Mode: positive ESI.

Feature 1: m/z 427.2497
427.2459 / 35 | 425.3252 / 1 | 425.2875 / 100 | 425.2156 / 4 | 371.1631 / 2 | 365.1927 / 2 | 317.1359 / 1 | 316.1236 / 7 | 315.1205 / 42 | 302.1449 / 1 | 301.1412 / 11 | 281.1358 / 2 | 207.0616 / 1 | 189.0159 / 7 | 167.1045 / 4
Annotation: Best ion formula, uncertain: C24H36NaO5+. Retention time: 47.9 min.

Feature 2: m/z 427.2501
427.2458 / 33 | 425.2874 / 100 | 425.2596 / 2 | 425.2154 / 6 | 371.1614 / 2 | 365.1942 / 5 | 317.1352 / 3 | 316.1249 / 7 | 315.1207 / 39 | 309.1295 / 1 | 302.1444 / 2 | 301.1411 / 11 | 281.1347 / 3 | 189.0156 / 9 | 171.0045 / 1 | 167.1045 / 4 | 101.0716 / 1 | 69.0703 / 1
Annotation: Best ion formula, uncertain: C24H36NaO5+. Retention time: 47.9 min.

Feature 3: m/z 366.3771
366.3735 / 26 (C24H48NO+ (precursor)) | 331.3351 / 7 (C24H43+ (loss of H2O + NH3)) | 326.2193 / 8 | 325.2143 / 23 | 285.2986 / 22 | 284.2952 / 100 (C18H38NO+ (loss of C6H10)) | 149.1319 / 8 (C11H17+) | 121.1021 / 7 (C9H13+) | 111.1171 / 8 (C8H15+) | 111.0813 / 6 (C7H11O+) | 107.0852 / 6 (C8H11+) | 97.1016 / 16 (C7H13+) | 95.0861 / 10 (C7H11+) | 85.1005 / 6 (C6H13+) | 83.0857 / 27 (C6H11+) | 81.0696 / 14 (C6H9+) | 71.0850 / 13 (C5H11+) | 69.0702 / 18 (C5H9+)
Annotation: Ion C24H48NO+, likely [M+H]+ of C24H47NO; structure open. Retention time: 47.9 min.

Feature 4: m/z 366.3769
366.3732 / 28 (C24H48NO+ (precursor)) | 343.0332 / 5 | 326.2184 / 7 | 325.2141 / 29 | 285.2992 / 26 | 284.2948 / 100 (C18H38NO+ (loss of C6H10)) | 135.1177 / 6 (C10H15+) | 114.0920 / 6 (C6H12NO+) | 111.1168 / 8 (C8H15+) | 111.0806 / 8 (C7H11O+) | 100.0754 / 6 (C5H10NO+) | 97.1011 / 16 (C7H13+) | 95.0858 / 10 (C7H11+) | 85.1010 / 9 (C6H13+) | 83.0855 / 24 (C6H11+) | 81.0704 / 8 (C6H9+) | 71.0855 / 11 (C5H11+) | 69.0698 / 12 (C5H9+)
Annotation: Likely the lipid FA 24:1 amide (C24H47NO, [M+H]+). Retention time: 48.0 min.

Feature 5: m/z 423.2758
423.2721 / 100 (C22H40NaO6+ (precursor)) | 421.3280 / 12 | 421.2962 / 5 | 383.1819 / 7 | 366.1954 / 7 | 365.1938 / 36 (C18H30NaO6+ (loss of C4H10)) | 341.2654 / 11 (C18H38NaO4+ (loss of C4H2O2)) | 327.1430 / 5 | 315.1184 / 41 | 301.1414 / 16 | 287.1974 / 5 (C17H28NaO2+) | 281.1703 / 5 | 281.1355 / 24 (C13H22NaO5+) | 189.0163 / 15 | 171.1377 / 9 (C10H19O2+) | 127.1114 / 8 (C8H15O+) | 90.9755 / 5 | 71.0867 / 5
Annotation: Best ion formula, uncertain: C22H40NaO6+. Retention time: 48.0 min.

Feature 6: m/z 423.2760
423.2723 / 100 (C22H40NaO6+ (precursor)) | 421.2940 / 11 | 385.1787 / 6 | 383.1820 / 7 | 365.1934 / 34 (C18H30NaO6+ (loss of C4H10)) | 341.2668 / 9 (C18H38NaO4+ (loss of C4H2O2)) | 327.1419 / 7 | 315.1213 / 29 | 301.1407 / 24 | 281.1356 / 19 (C13H22NaO5+) | 207.0641 / 7 | 189.0158 / 13 | 171.1395 / 7 | 167.1035 / 7 (C8H16NaO2+) | 149.0238 / 13 (C8H5O3+) | 101.0713 / 7 | 83.0856 / 7 (C6H11+) | 71.0851 / 12 (C5H11+)
Annotation: Best ion formula, uncertain: C22H40NaO6+. Retention time: 48.0 min.

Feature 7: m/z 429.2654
429.2611 / 89 (C24H38NaO5+ (precursor)) | 427.3377 / 10 | 427.3034 / 100 | 427.2458 / 75 | 427.2120 / 7 | 426.2919 / 20 | 371.1651 / 11 | 318.1398 / 21 | 317.1357 / 78 (C16H22NaO5+) | 316.1240 / 17 | 315.1208 / 81 (C16H20NaO5+) | 302.1443 / 11 | 301.1413 / 50 (C16H22NaO4+) | 199.0740 / 10 (C11H12NaO2+) | 189.0161 / 37 (C8H6NaO4+) | 171.0050 / 6 | 167.1044 / 11 (C8H16NaO2+) | 101.0713 / 6
Annotation: Ion C24H38NaO5+, likely [M+Na]+ of C24H38O5; structure open. Class: Benzene and substituted derivatives. Retention time: 48.0 min.

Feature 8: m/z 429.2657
429.2614 / 98 (C24H38NaO5+ (precursor)) | 427.3394 / 8 | 427.3036 / 100 | 427.2468 / 70 | 427.2086 / 4 | 426.2904 / 15 | 371.1618 / 8 | 318.1398 / 13 | 317.1364 / 75 (C16H22NaO5+) | 316.1234 / 29 | 315.1208 / 97 (C16H20NaO5+) | 311.2953 / 4 | 302.1453 / 7 | 301.1411 / 57 (C16H22NaO4+) | 199.0746 / 6 (C13H11O2+) | 189.0163 / 30 (C8H6NaO4+) | 171.0042 / 4 | 167.1045 / 14 (C8H16NaO2+)
Annotation: Ion C24H38NaO5+, likely [M+Na]+ of C24H38O5; structure open. Class: Benzene and substituted derivatives. Retention time: 48.1 min.

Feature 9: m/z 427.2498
427.2462 / 85 (C24H36NaO5+ (precursor)) | 425.2872 / 64 | 425.2151 / 12 | 391.2800 / 4 | 371.1628 / 3 | 366.1966 / 2 | 365.1943 / 12 | 318.1397 / 5 | 317.1359 / 34 (C16H22NaO5+) | 316.1235 / 18 | 315.1209 / 100 (C16H20NaO5+) | 302.1441 / 5 | 301.1417 / 29 (C16H22NaO4+) | 281.1365 / 5 (C13H22NaO5+) | 190.0182 / 3 | 189.0158 / 21 (C8H6NaO4+) | 167.1043 / 12 (C8H16NaO2+) | 149.0235 / 2
Annotation: Best ion formula, uncertain: C24H36NaO5+. Retention time: 48.1 min.
Candidates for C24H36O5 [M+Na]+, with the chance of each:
- 15% 2-O-octanoyl 1-O-octyl benzene-1,2-dicarboxylate, CCCCCCCCOC(=O)c1ccccc1C(=O)OC(=O)CCCCCCC
- 9% CCCCC(CC)COC(=O)c1ccccc1C(=O)OCC(CC)CCC(C)=O (in silico)
- 76% other

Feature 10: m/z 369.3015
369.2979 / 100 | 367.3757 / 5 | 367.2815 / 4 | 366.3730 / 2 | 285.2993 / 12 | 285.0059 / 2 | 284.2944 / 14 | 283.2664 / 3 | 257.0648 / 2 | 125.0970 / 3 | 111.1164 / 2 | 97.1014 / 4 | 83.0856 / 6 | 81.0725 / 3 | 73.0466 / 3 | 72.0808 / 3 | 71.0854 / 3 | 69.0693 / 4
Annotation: Fragments with one fitting formula: 111.1164 C8H15+, 97.1014 C7H13+, 83.0856 C6H11+, 72.0808 C4H10N+, 71.0854 C5H11+, 69.0693 C5H9+. Retention time: 48.2 min.

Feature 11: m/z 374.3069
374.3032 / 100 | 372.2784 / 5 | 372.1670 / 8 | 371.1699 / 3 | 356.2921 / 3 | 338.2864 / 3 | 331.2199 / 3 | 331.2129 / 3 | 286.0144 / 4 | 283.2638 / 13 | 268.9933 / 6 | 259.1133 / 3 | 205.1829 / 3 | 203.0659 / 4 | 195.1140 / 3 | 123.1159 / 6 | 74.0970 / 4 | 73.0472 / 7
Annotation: Losses from the precursor: H2O to 356.2921. Fragments with one fitting formula: 74.0970 C4H12N+. Retention time: 48.2 min.

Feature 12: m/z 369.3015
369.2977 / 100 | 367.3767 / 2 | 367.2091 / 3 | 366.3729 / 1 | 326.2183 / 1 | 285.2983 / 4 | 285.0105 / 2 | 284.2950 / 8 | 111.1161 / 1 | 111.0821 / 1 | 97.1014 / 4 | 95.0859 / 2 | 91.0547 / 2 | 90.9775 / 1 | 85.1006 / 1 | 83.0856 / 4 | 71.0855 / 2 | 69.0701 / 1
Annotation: Fragments with one fitting formula: 97.1014 C7H13+, 95.0859 C7H11+, 91.0547 C7H7+, 83.0856 C6H11+, 71.0855 C5H11+, 69.0701 C5H9+. Retention time: 48.2 min.

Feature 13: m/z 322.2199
322.2169 / 100 (C22H28NO+ (precursor)) | 320.2030 / 1 | 307.1934 / 2 (C21H25NO+•) | 306.1850 / 1 (C21H24NO+ (loss of CH4)) | 303.1402 / 1 | 285.2960 / 1 | 284.2941 / 2 | 282.2225 / 1 | 279.0927 / 1 | 251.1306 / 1 (C17H17NO+•) | 244.1702 / 4 (C16H22NO+ (loss of C6H6)) | 209.0791 / 1 | 188.1091 / 1 | 186.2229 / 1 | 91.0537 / 1 (C7H7+) | 85.1012 / 1 (C6H13+)
Annotation: Tentatively 2-benzyl-5,7-ditert-butyl-1,3-benzoxazole, CC(C)(C)c1cc(C(C)(C)C)c2oc(Cc3ccccc3)nc2c1 (C22H27NO, [M+H]+). Retention time: 48.2 min.
Candidates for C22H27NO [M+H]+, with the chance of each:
- 55% 2-benzyl-5,7-ditert-butyl-1,3-benzoxazole, CC(C)(C)c1cc(C(C)(C)C)c2oc(Cc3ccccc3)nc2c1
- 45% other

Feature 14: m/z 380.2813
264.1938 / 11 (C14H27NNaO2+) | 250.1776 / 69 (C13H25NNaO2+) | 248.1611 / 6 | 236.1641 / 10 | 221.1756 / 11 (C11H25O4+) | 207.1600 / 8 (C10H23O4+) | 206.1524 / 34 (C11H21NNaO+) | 195.1380 / 9 (C12H19O2+) | 192.1360 / 20 (C10H19NNaO+) | 178.1202 / 15 (C9H17NNaO+) | 164.1055 / 10 (C8H15NNaO+) | 150.0891 / 10 (C7H13NNaO+) | 142.9396 / 11 | 122.0572 / 8 (C5H9NNaO+) | 108.0417 / 16 (C4H7NNaO+) | 95.0345 / 7 (C2H7O4+) | 94.0262 / 52 (C3H5NNaO+) | 81.0185 / 100 (CH5O4+)
Annotation: Ion C20H39NNaO4+, likely [M+Na]+ of C20H39NO4; structure open. Retention time: 48.3 min.

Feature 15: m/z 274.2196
274.2167 / 100 (C18H28NO+ (precursor)) | 272.2008 / 2 | 259.1923 / 6 (C17H25NO+•) | 258.1854 / 7 (C17H24NO+ (loss of CH4)) | 257.1782 / 1 | 256.2652 / 1 | 203.1300 / 1 (C13H17NO+•) | 202.1599 / 1 (C14H20N+ (loss of C4H8O)) | 185.0693 / 1 | 174.1312 / 1 | 88.0222 / 1 | 70.0650 / 1 (C4H8N+)
Annotation: Best ion formula, uncertain: C18H28NO+. Retention time: 48.3 min.
Candidates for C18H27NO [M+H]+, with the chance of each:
- 12% CCC(=O)c1c(C(C)C)nc(C)c2c1CCCC2(C)C
- 6% Cc1cc(C(C)C)c2c(n1)C(C)C(C)OC=C2C(C)C
- 3% CCC(=O)c1c(C(C)C)nc(C)c2c1C(C)(C)CCC2
- 79% other

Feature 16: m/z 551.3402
551.3349 / 100 (C32H48NaO6+ (precursor)) | 549.4113 / 1 | 549.3740 / 2 | 508.3472 / 3 | 507.3448 / 6 (C31H48NaO4+ (loss of CO2)) | 423.2513 / 7 (C25H36NaO4+) | 385.1798 / 1 | 379.2267 / 2 (C25H31O3+) | 371.1620 / 2 | 339.1949 / 1 (C22H27O3+) | 303.1486 / 5 | 288.1271 / 1 | 282.2217 / 3 | 236.1614 / 2 | 222.1475 / 2 | 133.0862 / 1 | 107.9665 / 1 | 89.0595 / 2
Annotation: Best ion formula, uncertain: C32H48NaO6+. Retention time: 48.4 min.

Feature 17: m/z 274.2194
274.2169 / 100 (C18H28NO+ (precursor)) | 272.2014 / 2 | 271.1872 / 1 | 260.1945 / 1 | 259.1931 / 7 (C17H25NO+•) | 258.1859 / 4 (C17H24NO+ (loss of CH4)) | 257.1203 / 1 | 72.0428 / 1 | 71.0854 / 1 (C5H11+)
Annotation: Ion C18H28NO+, likely [M+H]+ of C18H27NO; structure open. Retention time: 48.4 min.
Candidates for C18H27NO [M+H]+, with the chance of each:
- 28% 5,7-ditert-butyl-2-propan-2-yl-1,3-benzoxazole, CC(C)c1nc2cc(C(C)(C)C)cc(C(C)(C)C)c2o1
- 13% CC(C)(C)c1cc(C2=NCCC2)cc(C(C)(C)C)c1O (in silico)
- 3% 4,7-ditert-butyl-5-propan-2-ylfuro[2,3-c]pyridine, CC(C)c1nc(C(C)(C)C)c2occc2c1C(C)(C)C
- 56% other

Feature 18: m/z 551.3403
551.3351 / 100 (C32H48NaO6+ (precursor)) | 549.3752 / 2 | 508.3492 / 4 | 507.3445 / 11 (C31H48NaO4+ (loss of CO2)) | 424.2549 / 2 | 423.2513 / 9 (C25H36NaO4+) | 371.1640 / 2 | 339.1935 / 3 (C20H28NaO3+) | 310.1600 / 2 | 303.1480 / 4 | 282.2216 / 3 | 236.1621 / 2 | 222.1455 / 2 | 216.1296 / 1 | 215.1271 / 2 (C11H19O4+) | 101.0715 / 1 | 89.0599 / 1 | 81.0697 / 1 (C6H9+)
Annotation: Best ion formula, uncertain: C32H48NaO6+. Retention time: 48.4 min.

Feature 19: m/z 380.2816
340.3585 / 12 | 279.0930 / 9 | 250.1772 / 12 (C13H25NNaO2+) | 236.1617 / 20 (C12H23NNaO2+) | 223.1507 / 22 | 222.1467 / 100 (C11H21NNaO2+) | 195.1360 / 9 (C10H20NaO2+) | 192.1347 / 17 | 178.1207 / 11 (C9H17NNaO+) | 164.1055 / 14 (C8H15NNaO+) | 150.0886 / 21 (C7H13NNaO+) | 136.0738 / 14 (C6H11NNaO+) | 109.0488 / 11 (C3H9O4+) | 108.0419 / 16 (C4H7NNaO+) | 95.0343 / 16 (C2H7O4+) | 94.0264 / 87 (C3H5NNaO+) | 89.0598 / 10 | 81.0184 / 100 (CH5O4+)
Annotation: Ion C20H39NNaO4+, likely [M+Na]+ of C20H39NO4; structure open. A better scan would help confirm this. Retention time: 48.4 min.

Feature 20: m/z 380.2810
340.3577 / 7 | 250.1768 / 5 | 238.1418 / 7 (C11H21NNaO3+) | 236.1629 / 7 (C12H23NNaO2+) | 223.1502 / 16 | 222.1467 / 100 (C11H21NNaO2+) | 220.1319 / 7 (C11H19NNaO2+) | 193.1432 / 9 (C9H21O4+) | 178.1206 / 11 (C9H17NNaO+) | 164.1045 / 7 (C8H15NNaO+) | 150.0903 / 15 | 136.0727 / 17 (C6H11NNaO+) | 108.0421 / 7 (C4H7NNaO+) | 105.0699 / 6 (C8H9+) | 101.0711 / 4 | 95.0341 / 12 (C2H7O4+) | 94.0265 / 67 (C3H5NNaO+) | 81.0185 / 69 (CH5O4+)
Annotation: Best ion formula, uncertain: C20H39NNaO4+. A better scan would help confirm this. Retention time: 48.4 min.

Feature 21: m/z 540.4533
538.3391 / 5 | 371.1622 / 5 | 328.2055 / 5 | 327.2021 / 23 (C14H31O8+) | 283.1746 / 7 (C12H27O7+) | 282.2808 / 3 | 239.1489 / 7 (C10H23O6+) | 222.1468 / 4 | 221.1389 / 7 | 210.1100 / 4 | 177.1120 / 12 | 134.0908 / 3 | 133.0862 / 68 | 95.0856 / 3 | 90.0630 / 9 | 89.0599 / 100 | 87.0442 / 4 | 73.0648 / 3
Annotation: [M+NH4]+ of C28H58O8; a weak lead is CCCCCCCCCCCCCCOCCOCCOCCOCCOCCOCCOCCO or something close to it. Class: Organooxygen compounds. Retention time: 48.6 min.
Candidates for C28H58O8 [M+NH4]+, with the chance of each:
- 57% CCCCCCCCCCCCCCOCCOCCOCCOCCOCCOCCOCCO
- 43% other

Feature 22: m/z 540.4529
537.3365 / 4 | 371.1634 / 6 | 328.2042 / 5 | 327.2011 / 21 (C14H31O8+) | 283.1753 / 10 (C12H27O7+) | 282.2793 / 3 | 264.2679 / 3 | 239.1493 / 8 (C10H23O6+) | 221.1383 / 10 | 209.1185 / 3 | 195.1220 / 6 (C8H19O5+) | 177.1117 / 13 | 134.0878 / 3 | 133.0859 / 73 | 90.0626 / 7 | 89.0597 / 100 | 87.0449 / 4 | 81.0711 / 3
Annotation: [M+NH4]+ of C28H58O8; a weak lead is CCCCCCCCCCCCCCOCCOCCOCCOCCOCCOCCOCCO or something close to it. Class: Organooxygen compounds. Retention time: 48.6 min.
Candidates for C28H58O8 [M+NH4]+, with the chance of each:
- 57% CCCCCCCCCCCCCCOCCOCCOCCOCCOCCOCCOCCO
- 43% other

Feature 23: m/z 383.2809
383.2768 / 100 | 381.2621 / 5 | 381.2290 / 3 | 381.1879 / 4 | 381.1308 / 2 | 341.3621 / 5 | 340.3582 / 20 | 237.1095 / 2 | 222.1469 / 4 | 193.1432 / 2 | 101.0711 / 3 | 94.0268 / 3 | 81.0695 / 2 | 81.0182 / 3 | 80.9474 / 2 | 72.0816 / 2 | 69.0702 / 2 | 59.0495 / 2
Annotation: Fragments with one fitting formula: 101.0711 C4H9N2O+, 81.0695 C6H9+, 69.0702 C5H9+, 59.0495 C3H7O+. Retention time: 48.6 min.

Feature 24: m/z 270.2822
268.2634 / 27 | 254.2473 / 13 (C16H32NO+ (loss of CH4)) | 254.1171 / 16 | 252.1135 / 16 | 233.0764 / 15 | 228.2328 / 25 (C14H30NO+ (loss of C3H6)) | 226.1458 / 14 | 211.1241 / 22 | 209.0900 / 10 | 195.1359 / 18 | 195.0829 / 11 | 158.1542 / 52 (C9H20NO+) | 115.0441 / 10 | 109.1016 / 17 (C8H13+) | 97.1003 / 12 (C7H13+) | 95.0857 / 10 (C7H11+) | 81.0700 / 15 (C6H9+) | 71.0849 / 100 (C5H11+)
Annotation: Best ion formula, uncertain: C17H36NO+. Retention time: 48.7 min.

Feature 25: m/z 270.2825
270.2794 / 100 (C17H36NO+ (precursor)) | 268.2636 / 8 | 254.2462 / 6 | 240.1774 / 5 | 228.2296 / 8 | 227.1544 / 5 | 226.1454 / 11 | 197.0956 / 6 | 180.0785 / 7 | 159.1581 / 9 | 158.1543 / 42 (C9H20NO+) | 123.9622 / 6 | 87.0434 / 7 | 85.1025 / 5 | 83.0850 / 7 (C6H11+) | 81.0686 / 7 | 79.0533 / 6 (C6H7+) | 71.0854 / 73 (C5H11+)
Annotation: Best ion formula, uncertain: C17H36NO+. Retention time: 48.7 min.

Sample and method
Mass spectrometer: maXis
Preparation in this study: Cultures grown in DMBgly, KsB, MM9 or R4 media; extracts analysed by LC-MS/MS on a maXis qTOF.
Sample: medium: MM9; run type: medium control
Dataset: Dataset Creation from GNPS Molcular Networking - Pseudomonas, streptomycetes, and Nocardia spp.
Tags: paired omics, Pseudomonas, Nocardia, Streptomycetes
